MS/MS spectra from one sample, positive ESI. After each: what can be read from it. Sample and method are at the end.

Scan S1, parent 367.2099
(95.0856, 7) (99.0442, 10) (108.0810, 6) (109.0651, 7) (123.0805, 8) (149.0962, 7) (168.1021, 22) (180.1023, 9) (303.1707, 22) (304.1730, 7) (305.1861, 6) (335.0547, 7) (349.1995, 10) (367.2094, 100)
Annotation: Best ion formula, uncertain: C18H32NaO6+. A better scan would help confirm this. Confidence 0.87. RT 3.1 min.
Peak formulas, by exact mass: 367.2094 C18H32NaO6+ precursor; 349.1995 C18H30NaO5+ (loss of H2O); 149.0962 C10H13O+; 123.0805 C8H11O+; 109.0651 C7H9O+; 99.0442 C5H7O2+; 95.0856 C7H11+

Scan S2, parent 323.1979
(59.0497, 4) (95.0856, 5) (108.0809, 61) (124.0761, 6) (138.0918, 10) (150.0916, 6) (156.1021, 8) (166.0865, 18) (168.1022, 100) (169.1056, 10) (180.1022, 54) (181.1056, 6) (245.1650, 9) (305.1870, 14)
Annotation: Best ion formula, uncertain: C17H27N2O4+. Confidence 0.64. RT 3.1 min.
Peak formulas, by exact mass: 305.1870 C17H25N2O3+ (loss of H2O); 245.1650 C15H21N2O+ (loss of C2H6O3); 180.1022 C10H14NO2+; 168.1022 C9H14NO2+; 166.0865 C9H12NO2+; 156.1021 C8H14NO2+; 150.0916 C9H12NO+; 138.0918 C8H12NO+; 124.0761 C7H10NO+; 108.0809 C7H10N+; 95.0856 C7H11+; 59.0497 C3H7O+

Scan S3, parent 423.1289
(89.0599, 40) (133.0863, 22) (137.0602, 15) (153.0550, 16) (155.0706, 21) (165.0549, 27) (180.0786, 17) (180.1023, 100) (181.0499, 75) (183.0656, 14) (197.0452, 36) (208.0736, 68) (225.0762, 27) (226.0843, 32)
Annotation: Ion C20H23O10+, likely [M+H]+ of C20H22O10; structure open. A better scan would help confirm this. Confidence 0.89. RT 3.1 min.
Peak formulas, by exact mass: 226.0843 C11H14O5+•; 225.0762 C11H13O5+; 208.0736 C11H12O4+•; 197.0452 C9H9O5+; 183.0656 C9H11O4+; 181.0499 C9H9O4+; 180.0786 C10H12O3+•; 165.0549 C9H9O3+; 155.0706 C8H11O3+; 153.0550 C8H9O3+; 137.0602 C8H9O2+; 133.0863 C6H13O3+; 89.0599 C4H9O2+
Chance of each structure for C20H22O10 [M+H]+: COc1cc(C(=O)C(CO)Oc2c(OC)cc(C(=O)O)cc2OC)cc(OC)c1O (42%); something else (58%)

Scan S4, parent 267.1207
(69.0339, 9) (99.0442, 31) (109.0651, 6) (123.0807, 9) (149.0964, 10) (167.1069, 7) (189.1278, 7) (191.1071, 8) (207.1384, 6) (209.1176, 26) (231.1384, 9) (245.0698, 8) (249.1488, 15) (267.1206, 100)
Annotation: Ion C12H20NaO5+, likely [M+Na]+ of C12H20O5; structure open. Confidence 0.85. RT 3.1 min.
Peak formulas, by exact mass: 267.1206 C12H20NaO5+ precursor; 209.1176 C12H17O3+ (loss of H3NaO2); 191.1071 C12H15O2+ (loss of H5NaO3); 167.1069 C10H15O2+; 149.0964 C10H13O+; 123.0807 C8H11O+; 109.0651 C7H9O+; 99.0442 C5H7O2+; 69.0339 C4H5O+

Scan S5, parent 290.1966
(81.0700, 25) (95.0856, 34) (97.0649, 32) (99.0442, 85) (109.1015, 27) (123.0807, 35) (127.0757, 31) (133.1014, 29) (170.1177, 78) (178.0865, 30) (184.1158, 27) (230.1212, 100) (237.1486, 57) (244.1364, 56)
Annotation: Composition C14H28NO5+; not identified further. Confidence 0.96. RT 3.1 min.
Peak formulas, by exact mass: 237.1486 C14H21O3+ (loss of 2 H2O + NH3); 170.1177 C9H16NO2+; 133.1014 C10H13+; 127.0757 C7H11O2+; 123.0807 C8H11O+; 109.1015 C8H13+; 99.0442 C5H7O2+; 97.0649 C6H9O+; 95.0856 C7H11+; 81.0700 C6H9+

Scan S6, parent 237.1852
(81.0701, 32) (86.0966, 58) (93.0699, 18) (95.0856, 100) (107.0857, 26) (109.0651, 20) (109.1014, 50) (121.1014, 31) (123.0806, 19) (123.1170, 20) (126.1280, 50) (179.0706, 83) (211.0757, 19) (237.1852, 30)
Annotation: Small ions: 123.1170 C9H15+, 123.0806 C8H11O+, 121.1014 C9H13+, 109.1014 C8H13+, 109.0651 C7H9O+, 107.0857 C8H11+, 95.0856 C7H11+, 93.0699 C7H9+, 86.0966 C5H12N+, 81.0701 C6H9+. RT 3.2 min.

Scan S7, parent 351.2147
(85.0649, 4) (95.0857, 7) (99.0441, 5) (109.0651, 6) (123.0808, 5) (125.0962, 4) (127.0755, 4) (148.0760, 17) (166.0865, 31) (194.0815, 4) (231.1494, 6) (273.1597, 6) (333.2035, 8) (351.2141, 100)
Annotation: Best ion formula, uncertain: C18H32NaO5+. RT 3.2 min.

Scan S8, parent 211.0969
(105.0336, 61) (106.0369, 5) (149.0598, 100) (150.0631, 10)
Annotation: Tentatively 2-(2-Hydroxyethoxy)ethyl benzoate, O=C(OCCOCCO)c1ccccc1 or a related isomer (C11H14O4, [M+H]+). Class: Benzene and substituted derivatives. Confidence 0.52. RT 3.2 min.
Peak formulas, by exact mass: 149.0598 C9H9O2+ (loss of C2H6O2); 105.0336 C7H5O+
Chance of each structure for C11H14O4 [M+H]+: 2-(2-Hydroxyethoxy)ethyl benzoate, O=C(OCCOCCO)c1ccccc1 (44%); something else (56%)

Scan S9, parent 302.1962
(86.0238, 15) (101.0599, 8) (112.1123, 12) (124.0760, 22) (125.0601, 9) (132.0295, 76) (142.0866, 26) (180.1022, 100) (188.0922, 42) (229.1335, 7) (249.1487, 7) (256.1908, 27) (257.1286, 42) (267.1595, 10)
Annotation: Ion C15H28NO5+, likely [M+H]+ of C15H27NO5; structure open. Class: Carboxylic acids and derivatives. Confidence 0.95. RT 3.2 min.
Peak formulas, by exact mass: 267.1595 C15H23O4+ (loss of H2O + NH3); 256.1908 C14H26NO3+ (loss of CH2O2); 249.1487 C15H21O3+ (loss of 2 H2O + NH3); 188.0922 C8H14NO4+; 142.0866 C7H12NO2+; 132.0295 C4H6NO4+; 125.0601 C7H9O2+; 124.0760 C7H10NO+; 112.1123 C7H14N+; 101.0599 C5H9O2+; 86.0238 C3H4NO2+

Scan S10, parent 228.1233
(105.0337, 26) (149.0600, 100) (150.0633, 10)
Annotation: Likely 2-(2-Hydroxyethoxy)ethyl benzoate, O=C(OCCOCCO)c1ccccc1 (C11H14O4, [M+NH4]+). Class: Benzene and substituted derivatives. Confidence 0.82. RT 3.2 min.
Peak formulas, by exact mass: 149.0600 C9H9O2+ (piece *CCOC(=O)c1ccccc1); 105.0337 C7H5O+ benzoyl
Chance of each structure for C11H14O4 [M+NH4]+: 2-(2-Hydroxyethoxy)ethyl benzoate, O=C(OCCOCCO)c1ccccc1 (82%); something else (18%)

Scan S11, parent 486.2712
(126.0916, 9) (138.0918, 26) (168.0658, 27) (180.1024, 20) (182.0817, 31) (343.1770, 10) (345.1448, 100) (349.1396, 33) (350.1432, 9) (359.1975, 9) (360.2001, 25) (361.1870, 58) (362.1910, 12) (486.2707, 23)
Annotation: Small ions: 168.0658 C8H10NO3+, 138.0918 C8H12NO+, 126.0916 C7H12NO+. RT 3.2 min.

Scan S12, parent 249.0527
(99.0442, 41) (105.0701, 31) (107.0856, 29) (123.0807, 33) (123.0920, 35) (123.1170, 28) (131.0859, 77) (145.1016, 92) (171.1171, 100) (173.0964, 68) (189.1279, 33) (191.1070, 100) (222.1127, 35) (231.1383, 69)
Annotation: Best ion formula, uncertain: C11H14KO4+. A better scan would help confirm this. RT 3.2 min.

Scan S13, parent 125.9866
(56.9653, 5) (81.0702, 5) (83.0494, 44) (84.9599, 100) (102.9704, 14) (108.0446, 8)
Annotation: Reads as calcium adduct ion (CaC3H4NO2+). Confidence 0.65. RT 3.3 min.

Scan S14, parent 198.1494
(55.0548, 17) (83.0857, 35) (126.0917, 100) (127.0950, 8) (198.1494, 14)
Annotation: Best ion formula, uncertain: C11H20NO2+. Confidence 0.66. RT 3.3 min.
Peak formulas, by exact mass: 198.1494 C11H20NO2+ precursor; 126.0917 C7H12NO+ (loss of C4H8O); 83.0857 C6H11+; 55.0548 C4H7+

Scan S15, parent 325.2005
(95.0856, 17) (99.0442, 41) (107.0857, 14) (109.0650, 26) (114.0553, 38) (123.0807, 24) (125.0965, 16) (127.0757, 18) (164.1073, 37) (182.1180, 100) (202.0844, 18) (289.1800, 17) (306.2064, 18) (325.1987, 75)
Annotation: Losses from the precursor: 2 H2O to 289.1800. Small ions: 164.1073 C10H14NO+, 127.0757 C7H11O2+, 125.0965 C8H13O+, 123.0807 C8H11O+, 114.0553 C5H8NO2+, 109.0650 C7H9O+, 107.0857 C8H11+, 99.0442 C5H7O2+, 95.0856 C7H11+. RT 3.3 min.

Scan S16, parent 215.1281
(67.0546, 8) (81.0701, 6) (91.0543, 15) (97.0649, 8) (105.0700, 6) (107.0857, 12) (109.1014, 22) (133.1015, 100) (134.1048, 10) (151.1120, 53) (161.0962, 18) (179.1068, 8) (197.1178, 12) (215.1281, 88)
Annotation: Tentatively the lipid FA 11:2;O2 (C11H18O4, [M+H]+). Confidence 0.60. RT 3.3 min.
Peak formulas, by exact mass: 215.1281 C11H19O4+ precursor; 197.1178 C11H17O3+ (loss of H2O); 179.1068 C11H15O2+ (loss of 2 H2O); 161.0962 C11H13O+ (loss of 3 H2O); 151.1120 C10H15O+ (loss of CH2O2 + H2O); 133.1015 C10H13+ (loss of CH6O4); 109.1014 C8H13+; 107.0857 C8H11+; 105.0700 C8H9+; 97.0649 C6H9O+; 91.0543 C7H7+; 81.0701 C6H9+; 67.0546 C5H7+

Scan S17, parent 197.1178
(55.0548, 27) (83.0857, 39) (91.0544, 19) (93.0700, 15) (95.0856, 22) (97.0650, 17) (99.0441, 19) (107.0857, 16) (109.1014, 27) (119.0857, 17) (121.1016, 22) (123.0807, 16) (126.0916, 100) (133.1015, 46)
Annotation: Composition C11H17O3+; not identified further. Confidence 0.99. RT 3.3 min.
Peak formulas, by exact mass: 133.1015 C10H13+ (loss of CH2O2 + H2O); 123.0807 C8H11O+ (loss of C3H6O2); 121.1016 C9H13+ (loss of C2H4O3); 119.0857 C9H11+ (loss of C2H6O3); 109.1014 C8H13+ (loss of C3H4O3); 107.0857 C8H11+ (loss of C3H6O3); 99.0441 C5H7O2+ (loss of C6H10O); 97.0650 C6H9O+; 95.0856 C7H11+; 93.0700 C7H9+; 91.0544 C7H7+; 83.0857 C6H11+; 55.0548 C4H7+

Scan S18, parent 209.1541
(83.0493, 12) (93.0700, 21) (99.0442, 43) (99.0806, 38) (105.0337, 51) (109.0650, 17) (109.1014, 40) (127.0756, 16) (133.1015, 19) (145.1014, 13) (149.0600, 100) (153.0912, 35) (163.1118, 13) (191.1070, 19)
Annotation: Ion C13H21O2+, likely [M+H]+ of C13H20O2; structure open. Confidence 0.88. RT 3.3 min.
Peak formulas, by exact mass: 163.1118 C11H15O+ (loss of C2H6O); 153.0912 C9H13O2+ (loss of C4H8); 145.1014 C11H13+ (loss of C2H8O2); 133.1015 C10H13+ (loss of C3H8O2); 127.0756 C7H11O2+ (loss of C6H10); 109.1014 C8H13+; 109.0650 C7H9O+; 105.0337 C7H5O+; 99.0806 C6H11O+; 99.0442 C5H7O2+; 93.0700 C7H9+; 83.0493 C5H7O+

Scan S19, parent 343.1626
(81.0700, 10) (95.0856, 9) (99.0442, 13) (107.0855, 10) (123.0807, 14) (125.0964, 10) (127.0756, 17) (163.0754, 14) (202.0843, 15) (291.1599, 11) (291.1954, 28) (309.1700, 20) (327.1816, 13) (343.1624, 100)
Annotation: Best ion formula, uncertain: C17H24N2NaO4+. Confidence 0.51. RT 3.3 min.
Peak formulas, by exact mass: 343.1624 C17H24N2NaO4+ precursor; 291.1599 C17H23O4+ (loss of HN2Na); 202.0843 C10H13NNaO2+; 163.0754 C10H11O2+; 127.0756 C7H11O2+; 125.0964 C8H13O+; 123.0807 C8H11O+; 107.0855 C8H11+; 99.0442 C5H7O2+; 95.0856 C7H11+; 81.0700 C6H9+
Chance of each structure for C17H24N2O4 [M+Na]+: COC(=O)C(Cc1ccccc1)NC(=O)C(CC(C)C)NC=O (19%); something else (81%)

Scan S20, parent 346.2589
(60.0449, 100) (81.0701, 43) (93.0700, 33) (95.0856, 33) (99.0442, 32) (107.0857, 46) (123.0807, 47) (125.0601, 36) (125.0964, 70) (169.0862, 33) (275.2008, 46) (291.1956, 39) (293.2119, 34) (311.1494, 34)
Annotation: Best ion formula, uncertain: C18H36NO5+. Confidence 0.60. RT 3.4 min.
Peak formulas, by exact mass: 293.2119 C18H29O3+ (loss of 2 H2O + NH3); 275.2008 C18H27O2+ (loss of H9NO3); 169.0862 C9H13O3+; 125.0964 C8H13O+; 125.0601 C7H9O2+; 123.0807 C8H11O+; 107.0857 C8H11+; 99.0442 C5H7O2+; 95.0856 C7H11+; 93.0700 C7H9+; 81.0701 C6H9+; 60.0449 C2H6NO+

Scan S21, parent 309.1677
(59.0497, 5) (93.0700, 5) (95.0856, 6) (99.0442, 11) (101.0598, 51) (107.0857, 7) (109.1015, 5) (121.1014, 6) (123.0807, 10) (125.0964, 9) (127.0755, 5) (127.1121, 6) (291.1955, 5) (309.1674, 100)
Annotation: Formula candidates: C15H26NaO5+ 0.10. Small ions: 127.1121 C8H15O+, 127.0755 C7H11O2+, 125.0964 C8H13O+, 123.0807 C8H11O+, 121.1014 C9H13+, 109.1015 C8H13+, 107.0857 C8H11+, 101.0598 C5H9O2+, 99.0442 C5H7O2+, 95.0856 C7H11+, 93.0700 C7H9+, 59.0497 C3H7O+. RT 3.4 min.

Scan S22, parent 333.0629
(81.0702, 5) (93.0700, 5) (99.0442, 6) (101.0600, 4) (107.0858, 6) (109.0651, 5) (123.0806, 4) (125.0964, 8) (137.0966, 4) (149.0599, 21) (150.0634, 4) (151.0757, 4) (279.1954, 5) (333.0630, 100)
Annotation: Tentatively Sulfadimethoxine, COc1cc(NS(=O)(=O)c2ccc(N)cc2)nc(OC)n1 (C12H14N4O4S, [M+Na]+). This ion alone may not settle the call. Confidence 0.63. RT 3.4 min.
Peak formulas, by exact mass: 333.0630 C12H14N4NaO4S+ precursor; 151.0757 C9H11O2+; 149.0599 C9H9O2+; 137.0966 C9H13O+; 125.0964 C8H13O+; 123.0806 C8H11O+; 109.0651 C7H9O+; 107.0858 C8H11+; 101.0600 C5H9O2+; 99.0442 C5H7O2+; 93.0700 C7H9+; 81.0702 C6H9+

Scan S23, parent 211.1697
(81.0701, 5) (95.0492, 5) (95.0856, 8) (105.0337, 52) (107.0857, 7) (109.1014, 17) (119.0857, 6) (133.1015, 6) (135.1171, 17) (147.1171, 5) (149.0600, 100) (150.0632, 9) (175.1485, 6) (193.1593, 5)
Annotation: Ion C13H23O2+, likely [M+H]+ of C13H22O2; structure open. Much of the strong signal is not assigned to this ion. RT 3.4 min.

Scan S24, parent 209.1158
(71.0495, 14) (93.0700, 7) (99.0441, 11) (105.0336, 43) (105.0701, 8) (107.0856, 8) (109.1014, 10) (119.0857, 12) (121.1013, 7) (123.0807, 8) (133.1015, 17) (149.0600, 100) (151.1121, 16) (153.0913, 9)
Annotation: Best ion formula, uncertain: C10H18NaO3+. This spectrum alone may not be enough to confirm it. RT 3.5 min.

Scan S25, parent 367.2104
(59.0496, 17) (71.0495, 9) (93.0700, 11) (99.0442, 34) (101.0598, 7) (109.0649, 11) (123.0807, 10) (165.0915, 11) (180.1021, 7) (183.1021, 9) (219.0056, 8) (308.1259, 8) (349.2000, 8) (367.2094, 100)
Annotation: Best ion formula, uncertain: C18H32NaO6+. A better scan would help confirm this. Confidence 0.78. RT 3.5 min.
Peak formulas, by exact mass: 367.2094 C18H32NaO6+ precursor; 349.2000 C18H30NaO5+ (loss of H2O); 183.1021 C10H15O3+; 165.0915 C10H13O2+; 123.0807 C8H11O+; 109.0649 C7H9O+; 101.0598 C5H9O2+; 99.0442 C5H7O2+; 93.0700 C7H9+; 71.0495 C4H7O+; 59.0496 C3H7O+

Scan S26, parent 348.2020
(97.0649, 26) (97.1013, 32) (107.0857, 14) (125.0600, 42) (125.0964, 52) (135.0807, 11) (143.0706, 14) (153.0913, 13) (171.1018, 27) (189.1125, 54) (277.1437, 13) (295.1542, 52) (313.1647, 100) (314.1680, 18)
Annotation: Best ion formula, uncertain: C16H30NO7+. RT 3.5 min.
Peak formulas, by exact mass: 313.1647 C16H25O6+ (loss of H2O + NH3); 295.1542 C16H23O5+ (loss of 2 H2O + NH3); 277.1437 C16H21O4+ (loss of H9NO3); 189.1125 C9H17O4+; 171.1018 C9H15O3+; 153.0913 C9H13O2+; 143.0706 C7H11O3+; 135.0807 C9H11O+; 125.0964 C8H13O+; 125.0600 C7H9O2+; 107.0857 C8H11+; 97.1013 C7H13+; 97.0649 C6H9O+

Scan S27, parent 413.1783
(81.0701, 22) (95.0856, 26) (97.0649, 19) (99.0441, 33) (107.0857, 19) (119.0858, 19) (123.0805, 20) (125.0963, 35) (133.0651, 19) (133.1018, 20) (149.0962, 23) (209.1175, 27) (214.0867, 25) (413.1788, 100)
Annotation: Best ion formula, uncertain: C18H30NaO9+. RT 3.5 min.
Peak formulas, by exact mass: 413.1788 C18H30NaO9+ precursor; 209.1175 C12H17O3+; 149.0962 C10H13O+; 133.1018 C10H13+; 133.0651 C9H9O+; 125.0963 C8H13O+; 123.0805 C8H11O+; 119.0858 C9H11+; 107.0857 C8H11+; 99.0441 C5H7O2+; 97.0649 C6H9O+; 95.0856 C7H11+; 81.0701 C6H9+

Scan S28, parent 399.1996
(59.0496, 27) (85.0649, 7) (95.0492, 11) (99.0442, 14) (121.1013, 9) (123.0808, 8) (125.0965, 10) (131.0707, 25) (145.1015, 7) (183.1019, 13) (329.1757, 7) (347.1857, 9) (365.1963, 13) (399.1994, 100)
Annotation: Small ions: 145.1015 C11H13+, 131.0707 C6H11O3+, 125.0965 C8H13O+, 123.0808 C8H11O+, 121.1013 C9H13+, 99.0442 C5H7O2+, 95.0492 C6H7O+, 85.0649 C5H9O+, 59.0496 C3H7O+. RT 3.5 min.

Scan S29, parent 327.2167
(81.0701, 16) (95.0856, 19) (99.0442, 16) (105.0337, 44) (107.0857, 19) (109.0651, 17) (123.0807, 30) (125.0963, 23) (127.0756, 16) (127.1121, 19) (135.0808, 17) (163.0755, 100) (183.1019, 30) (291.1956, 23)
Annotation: Best ion formula, uncertain: C18H31O5+. Confidence 0.81. RT 3.5 min.
Peak formulas, by exact mass: 291.1956 C18H27O3+ (loss of 2 H2O); 183.1019 C10H15O3+; 163.0755 C10H11O2+; 135.0808 C9H11O+; 127.1121 C8H15O+; 127.0756 C7H11O2+; 125.0963 C8H13O+; 123.0807 C8H11O+; 109.0651 C7H9O+; 107.0857 C8H11+; 105.0337 C7H5O+; 99.0442 C5H7O2+; 95.0856 C7H11+; 81.0701 C6H9+
Chance of each structure: Antibiotic A 121, C=CC(C)(C)C1(C)OC=CC1(C)CC(=O)C(O)C(OC)C(C)O as [M+H]+ (19%); delta14-9-PhytoF, CCC(O)C=CC(O)C1CC(O)C(CCCCCCCC(=O)O)O1 as [M+H-H2O]+ (10%); delta14-10-PhytoF, CCC(O)C=CC1OC(C(O)CCCCCCCC(=O)O)CC1O as [M+H-H2O]+ (5%); something else (66%)

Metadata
Species: Homo sapiens
MS platform: Q Exactive
Study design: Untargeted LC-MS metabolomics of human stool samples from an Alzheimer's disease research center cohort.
Material: stool
Title: U19 Stanford ADRC Samples
